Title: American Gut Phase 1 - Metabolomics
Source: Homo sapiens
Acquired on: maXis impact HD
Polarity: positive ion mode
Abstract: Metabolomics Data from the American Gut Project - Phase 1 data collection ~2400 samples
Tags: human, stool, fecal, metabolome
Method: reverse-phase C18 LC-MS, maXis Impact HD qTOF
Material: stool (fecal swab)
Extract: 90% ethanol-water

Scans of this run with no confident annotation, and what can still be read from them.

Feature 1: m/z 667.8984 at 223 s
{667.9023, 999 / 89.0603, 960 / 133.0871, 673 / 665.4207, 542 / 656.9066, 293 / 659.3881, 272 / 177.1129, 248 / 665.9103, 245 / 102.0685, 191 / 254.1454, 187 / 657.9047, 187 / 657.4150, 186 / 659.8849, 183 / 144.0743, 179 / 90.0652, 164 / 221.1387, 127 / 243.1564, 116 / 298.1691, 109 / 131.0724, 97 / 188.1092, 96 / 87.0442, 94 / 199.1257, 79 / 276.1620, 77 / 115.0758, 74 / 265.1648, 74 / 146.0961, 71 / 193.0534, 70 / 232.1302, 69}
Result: Fragments with one fitting formula: 146.0961 C10H12N+, 115.0758 C6H11O2+, 89.0603 C4H9O2+, 87.0442 C4H7O2+. Formula: undetermined. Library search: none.

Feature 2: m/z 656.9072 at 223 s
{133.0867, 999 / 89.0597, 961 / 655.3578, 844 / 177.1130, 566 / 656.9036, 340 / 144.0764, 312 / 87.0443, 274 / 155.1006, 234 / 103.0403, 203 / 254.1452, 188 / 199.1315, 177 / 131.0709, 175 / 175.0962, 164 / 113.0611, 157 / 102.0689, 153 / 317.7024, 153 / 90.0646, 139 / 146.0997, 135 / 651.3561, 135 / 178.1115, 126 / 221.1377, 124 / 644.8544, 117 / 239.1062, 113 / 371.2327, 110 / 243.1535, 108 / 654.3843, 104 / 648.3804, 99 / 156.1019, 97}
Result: Fragments with one fitting formula: 131.0709 C6H11O3+, 89.0597 C4H9O2+, 87.0443 C4H7O2+. Formula: undetermined. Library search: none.

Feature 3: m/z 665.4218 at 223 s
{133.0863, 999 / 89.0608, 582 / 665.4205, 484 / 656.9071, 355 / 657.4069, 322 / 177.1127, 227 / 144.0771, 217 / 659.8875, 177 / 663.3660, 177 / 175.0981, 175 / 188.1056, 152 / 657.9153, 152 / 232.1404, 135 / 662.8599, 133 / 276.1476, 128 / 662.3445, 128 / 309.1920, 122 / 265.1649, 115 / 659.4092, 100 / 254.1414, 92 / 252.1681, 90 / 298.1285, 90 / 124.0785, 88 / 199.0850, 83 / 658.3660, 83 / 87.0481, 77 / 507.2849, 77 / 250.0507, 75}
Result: Best ion formula, uncertain: C32H66KO11+. A better scan would help confirm this.

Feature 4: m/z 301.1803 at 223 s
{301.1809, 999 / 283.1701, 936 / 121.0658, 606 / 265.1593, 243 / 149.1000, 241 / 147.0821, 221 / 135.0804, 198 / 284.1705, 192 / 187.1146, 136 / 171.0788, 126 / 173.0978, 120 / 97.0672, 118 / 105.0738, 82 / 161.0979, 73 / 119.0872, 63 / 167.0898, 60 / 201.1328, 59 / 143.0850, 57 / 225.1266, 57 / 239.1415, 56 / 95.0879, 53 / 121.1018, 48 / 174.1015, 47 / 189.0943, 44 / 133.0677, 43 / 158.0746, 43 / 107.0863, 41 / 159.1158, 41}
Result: Composition C19H25O3+; not identified further. A better scan would help confirm this.

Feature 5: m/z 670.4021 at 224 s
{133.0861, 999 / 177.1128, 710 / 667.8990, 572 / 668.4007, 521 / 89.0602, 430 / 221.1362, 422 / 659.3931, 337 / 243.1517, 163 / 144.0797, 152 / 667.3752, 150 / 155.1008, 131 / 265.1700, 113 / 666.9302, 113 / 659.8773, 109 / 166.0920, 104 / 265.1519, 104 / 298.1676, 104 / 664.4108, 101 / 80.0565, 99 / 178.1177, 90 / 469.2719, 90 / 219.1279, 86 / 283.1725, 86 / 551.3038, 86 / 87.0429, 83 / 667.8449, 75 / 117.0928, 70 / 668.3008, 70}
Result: Best ion formula, uncertain: C31H60NO14+. A better scan would help confirm this.

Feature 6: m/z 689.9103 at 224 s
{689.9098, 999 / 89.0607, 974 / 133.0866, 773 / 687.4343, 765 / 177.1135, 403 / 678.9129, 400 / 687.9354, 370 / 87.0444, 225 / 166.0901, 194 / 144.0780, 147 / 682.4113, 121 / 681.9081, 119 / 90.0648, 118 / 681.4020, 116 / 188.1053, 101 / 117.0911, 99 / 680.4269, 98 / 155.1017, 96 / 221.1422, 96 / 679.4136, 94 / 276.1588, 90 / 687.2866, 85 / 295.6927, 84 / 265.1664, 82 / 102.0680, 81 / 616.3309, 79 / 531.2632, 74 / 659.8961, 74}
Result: Fragments with one fitting formula: 117.0911 C6H13O2+, 87.0444 C4H7O2+. Formula: undetermined. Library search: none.

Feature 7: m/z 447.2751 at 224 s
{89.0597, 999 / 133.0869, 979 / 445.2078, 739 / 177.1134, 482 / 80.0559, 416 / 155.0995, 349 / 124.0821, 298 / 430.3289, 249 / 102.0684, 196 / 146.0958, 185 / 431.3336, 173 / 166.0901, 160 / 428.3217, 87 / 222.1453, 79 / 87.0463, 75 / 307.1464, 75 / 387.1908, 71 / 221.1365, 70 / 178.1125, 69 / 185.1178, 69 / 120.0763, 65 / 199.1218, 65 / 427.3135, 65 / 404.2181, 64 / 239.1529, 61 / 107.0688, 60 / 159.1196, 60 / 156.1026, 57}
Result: Best ion formula, uncertain: C26H39O6+. A better scan would help confirm this.

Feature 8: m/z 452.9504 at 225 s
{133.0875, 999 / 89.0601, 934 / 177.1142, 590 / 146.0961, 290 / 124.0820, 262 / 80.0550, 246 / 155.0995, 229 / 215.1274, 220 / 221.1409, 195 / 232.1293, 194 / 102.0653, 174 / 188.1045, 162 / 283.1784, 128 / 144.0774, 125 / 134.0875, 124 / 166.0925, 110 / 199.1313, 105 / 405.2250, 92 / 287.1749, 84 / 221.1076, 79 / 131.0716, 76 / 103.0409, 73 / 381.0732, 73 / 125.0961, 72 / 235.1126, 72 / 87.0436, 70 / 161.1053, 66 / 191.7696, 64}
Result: Fragments with one fitting formula: 146.0961 C10H12N+, 125.0961 C8H13O+, 102.0653 C3H8N3O+, 89.0601 C4H9O2+, 87.0436 C4H7O2+. Candidate ion formulas, none certain: C12H17BrCl2KN4O3+ 0.29. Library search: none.

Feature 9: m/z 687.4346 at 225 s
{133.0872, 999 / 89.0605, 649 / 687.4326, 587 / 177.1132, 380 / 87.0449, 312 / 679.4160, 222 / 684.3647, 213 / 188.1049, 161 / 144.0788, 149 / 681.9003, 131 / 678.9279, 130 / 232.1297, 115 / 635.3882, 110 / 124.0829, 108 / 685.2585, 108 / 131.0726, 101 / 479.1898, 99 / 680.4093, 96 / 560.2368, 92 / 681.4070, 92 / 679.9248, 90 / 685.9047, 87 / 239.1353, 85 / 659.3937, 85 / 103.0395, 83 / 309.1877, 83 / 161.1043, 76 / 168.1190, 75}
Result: Fragments with one fitting formula: 103.0395 C4H7O3+, 87.0449 C4H7O2+. Formula: undetermined. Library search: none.

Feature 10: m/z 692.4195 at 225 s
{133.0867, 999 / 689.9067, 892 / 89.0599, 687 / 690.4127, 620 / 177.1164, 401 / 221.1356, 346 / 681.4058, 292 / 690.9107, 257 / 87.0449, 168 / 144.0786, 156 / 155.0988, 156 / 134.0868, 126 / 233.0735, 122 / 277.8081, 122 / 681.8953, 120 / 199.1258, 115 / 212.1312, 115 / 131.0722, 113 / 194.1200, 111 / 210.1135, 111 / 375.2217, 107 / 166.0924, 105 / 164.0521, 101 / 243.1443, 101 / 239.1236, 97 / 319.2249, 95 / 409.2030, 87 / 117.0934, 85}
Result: Best ion formula, uncertain: C34H62NO13+. A better scan would help confirm this.

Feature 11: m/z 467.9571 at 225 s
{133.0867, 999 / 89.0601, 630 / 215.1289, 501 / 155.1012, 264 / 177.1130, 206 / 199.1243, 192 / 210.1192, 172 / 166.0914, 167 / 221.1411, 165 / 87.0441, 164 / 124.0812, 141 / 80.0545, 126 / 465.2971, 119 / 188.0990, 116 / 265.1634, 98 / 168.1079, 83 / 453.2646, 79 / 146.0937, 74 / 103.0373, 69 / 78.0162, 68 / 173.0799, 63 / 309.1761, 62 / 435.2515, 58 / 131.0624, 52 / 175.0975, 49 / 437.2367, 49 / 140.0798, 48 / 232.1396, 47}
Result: Fragments with one fitting formula: 89.0601 C4H9O2+, 87.0441 C4H7O2+. Formula: undetermined. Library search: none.

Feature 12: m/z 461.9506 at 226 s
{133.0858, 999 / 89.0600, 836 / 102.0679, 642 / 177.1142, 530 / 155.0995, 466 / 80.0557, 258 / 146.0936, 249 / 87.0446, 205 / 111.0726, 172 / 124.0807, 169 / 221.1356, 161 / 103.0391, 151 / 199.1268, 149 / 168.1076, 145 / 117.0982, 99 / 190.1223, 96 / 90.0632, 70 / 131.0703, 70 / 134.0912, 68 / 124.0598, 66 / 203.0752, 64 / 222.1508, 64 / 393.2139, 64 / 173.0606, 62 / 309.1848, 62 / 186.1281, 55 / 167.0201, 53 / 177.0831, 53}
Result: Fragments with one fitting formula: 131.0703 C6H11O3+, 103.0391 C4H7O3+, 89.0600 C4H9O2+, 87.0446 C4H7O2+. Formula: undetermined. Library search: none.

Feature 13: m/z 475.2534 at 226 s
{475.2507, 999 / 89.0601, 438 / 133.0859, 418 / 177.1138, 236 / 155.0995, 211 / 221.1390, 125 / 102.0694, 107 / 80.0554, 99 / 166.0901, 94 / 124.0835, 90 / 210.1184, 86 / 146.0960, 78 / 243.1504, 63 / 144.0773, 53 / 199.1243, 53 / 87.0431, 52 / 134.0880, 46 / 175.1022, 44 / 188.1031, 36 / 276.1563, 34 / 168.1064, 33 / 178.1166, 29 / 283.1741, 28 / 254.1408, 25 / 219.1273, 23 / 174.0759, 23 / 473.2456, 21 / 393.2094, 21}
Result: Fragments with one fitting formula: 146.0960 C10H12N+, 89.0601 C4H9O2+, 87.0431 C4H7O2+. Formula: undetermined. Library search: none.

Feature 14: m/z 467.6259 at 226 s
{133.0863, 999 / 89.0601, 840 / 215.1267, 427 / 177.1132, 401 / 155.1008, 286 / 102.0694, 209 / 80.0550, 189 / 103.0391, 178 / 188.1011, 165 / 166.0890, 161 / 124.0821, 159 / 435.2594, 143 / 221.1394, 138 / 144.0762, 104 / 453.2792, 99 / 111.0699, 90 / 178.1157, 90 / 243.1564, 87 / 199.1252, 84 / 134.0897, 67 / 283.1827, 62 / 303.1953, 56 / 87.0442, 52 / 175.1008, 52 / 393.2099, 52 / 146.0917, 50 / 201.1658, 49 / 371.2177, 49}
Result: Fragments with one fitting formula: 144.0762 C5H10N3O2+, 103.0391 C4H7O3+, 89.0601 C4H9O2+, 87.0442 C4H7O2+. Formula: undetermined. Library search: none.

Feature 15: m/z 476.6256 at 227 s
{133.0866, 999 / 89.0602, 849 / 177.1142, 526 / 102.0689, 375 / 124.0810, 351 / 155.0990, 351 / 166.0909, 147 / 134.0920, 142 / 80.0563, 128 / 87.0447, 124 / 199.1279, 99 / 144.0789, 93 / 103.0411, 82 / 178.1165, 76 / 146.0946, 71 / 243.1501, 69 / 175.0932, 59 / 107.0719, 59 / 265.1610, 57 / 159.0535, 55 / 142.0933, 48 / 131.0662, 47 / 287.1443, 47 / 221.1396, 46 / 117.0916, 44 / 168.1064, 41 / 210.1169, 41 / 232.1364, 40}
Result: Fragments with one fitting formula: 89.0602 C4H9O2+, 87.0447 C4H7O2+. Formula: undetermined. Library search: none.

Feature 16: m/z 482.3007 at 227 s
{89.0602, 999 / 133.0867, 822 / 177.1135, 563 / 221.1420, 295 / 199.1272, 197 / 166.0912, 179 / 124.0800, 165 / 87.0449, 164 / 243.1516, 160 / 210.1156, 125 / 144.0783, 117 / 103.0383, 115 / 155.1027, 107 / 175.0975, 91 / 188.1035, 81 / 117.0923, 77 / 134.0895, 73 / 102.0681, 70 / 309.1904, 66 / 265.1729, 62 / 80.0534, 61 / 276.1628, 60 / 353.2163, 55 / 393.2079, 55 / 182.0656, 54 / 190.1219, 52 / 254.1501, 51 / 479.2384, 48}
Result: Fragments with one fitting formula: 103.0383 C4H7O3+, 89.0602 C4H9O2+. Formula: undetermined. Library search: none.

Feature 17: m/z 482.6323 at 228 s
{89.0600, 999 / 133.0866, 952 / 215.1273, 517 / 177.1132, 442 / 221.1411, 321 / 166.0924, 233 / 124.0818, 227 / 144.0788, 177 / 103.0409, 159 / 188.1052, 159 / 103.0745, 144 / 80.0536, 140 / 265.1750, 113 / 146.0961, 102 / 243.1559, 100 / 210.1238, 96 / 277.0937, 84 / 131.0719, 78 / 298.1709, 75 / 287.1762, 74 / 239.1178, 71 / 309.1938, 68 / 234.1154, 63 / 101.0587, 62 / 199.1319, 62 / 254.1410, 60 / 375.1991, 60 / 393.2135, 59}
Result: Fragments with one fitting formula: 146.0961 C10H12N+, 89.0600 C4H9O2+. Formula: undetermined. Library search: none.

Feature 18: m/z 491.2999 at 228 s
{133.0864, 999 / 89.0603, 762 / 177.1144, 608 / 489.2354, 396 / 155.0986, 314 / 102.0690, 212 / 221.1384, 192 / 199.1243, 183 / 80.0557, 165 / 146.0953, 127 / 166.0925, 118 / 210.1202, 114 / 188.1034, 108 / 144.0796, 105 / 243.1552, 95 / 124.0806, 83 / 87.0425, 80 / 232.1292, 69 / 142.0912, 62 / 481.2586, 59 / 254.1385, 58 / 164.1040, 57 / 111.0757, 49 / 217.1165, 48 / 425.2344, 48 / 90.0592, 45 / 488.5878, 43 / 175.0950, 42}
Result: Best ion formula, uncertain: C28H43O7+. This ion alone may not settle the call.

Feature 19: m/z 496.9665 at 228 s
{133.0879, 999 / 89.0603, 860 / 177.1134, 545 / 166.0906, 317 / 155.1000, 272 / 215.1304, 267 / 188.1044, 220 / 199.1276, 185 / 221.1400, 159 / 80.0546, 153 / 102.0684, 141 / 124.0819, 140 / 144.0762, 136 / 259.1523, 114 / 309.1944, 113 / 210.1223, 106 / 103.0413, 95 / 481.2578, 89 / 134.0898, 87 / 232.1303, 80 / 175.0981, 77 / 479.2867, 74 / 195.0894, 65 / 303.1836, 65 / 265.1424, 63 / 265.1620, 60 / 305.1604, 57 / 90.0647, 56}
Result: Fragments with one fitting formula: 144.0762 C5H10N3O2+, 89.0603 C4H9O2+. Formula: undetermined. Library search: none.
